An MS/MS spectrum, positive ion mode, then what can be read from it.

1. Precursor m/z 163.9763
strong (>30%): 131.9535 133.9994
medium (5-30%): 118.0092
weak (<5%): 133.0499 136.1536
Likely inorganic or metal-containing ion. A better scan would help confirm this. Observed at 16.3 min.

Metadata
Species: Homo sapiens
Acquired on: LTQ Orbitrap Velos (Thermo Scientific)
Material: maternal plasma
Dataset: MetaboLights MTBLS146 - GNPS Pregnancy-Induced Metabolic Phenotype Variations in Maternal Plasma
